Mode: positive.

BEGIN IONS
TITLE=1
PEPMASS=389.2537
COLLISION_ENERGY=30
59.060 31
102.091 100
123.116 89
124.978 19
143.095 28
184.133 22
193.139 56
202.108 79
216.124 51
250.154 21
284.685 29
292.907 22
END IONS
By mass alone: 123.116 C9H15+, 102.091 C5H12NO+, 59.060 C2H7N2+. The spectrum may be mixed. RT 2.8 min.

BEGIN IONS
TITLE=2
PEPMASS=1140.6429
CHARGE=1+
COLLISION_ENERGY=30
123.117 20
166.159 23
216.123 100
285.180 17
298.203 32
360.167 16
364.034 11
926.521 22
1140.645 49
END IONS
By mass alone: 166.159 C11H20N+, 123.117 C9H15+. RT 2.8 min.

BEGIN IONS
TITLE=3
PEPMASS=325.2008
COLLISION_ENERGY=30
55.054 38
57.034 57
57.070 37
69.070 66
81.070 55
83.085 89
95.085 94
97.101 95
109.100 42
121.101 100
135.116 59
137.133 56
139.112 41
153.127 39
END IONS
Tentative composition C18H29O5+. The spectrum may be mixed. RT 2.8 min.
Peak assignments: 153.127 = C10H17O+; 139.112 = C9H15O+; 137.133 = C10H17+; 135.116 = C10H15+; 121.101 = C9H13+; 109.100 = C8H13+; 97.101 = C7H13+; 95.085 = C7H11+; 83.085 = C6H11+; 81.070 = C6H9+; 69.070 = C5H9+; 57.070 = C4H9+; 57.034 = C3H5O+; 55.054 = C4H7+

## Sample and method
Organism or sample type: Caenorhabditis elegans
Mass spectrometer: Thermo Orbitrap ID-X Tribrid
Run details: genotype: wild type; medium: NGM plates with OP50, 51 mM NaCl; time: day 1 adult; material: whole worms (day 1 adults); method: positive mode lipidomics, C18; chromatography: Reversed phase; Thermo Accucore Vanquish C18+ UHPLC (100 x 2.1mm, 1.5um)
Title: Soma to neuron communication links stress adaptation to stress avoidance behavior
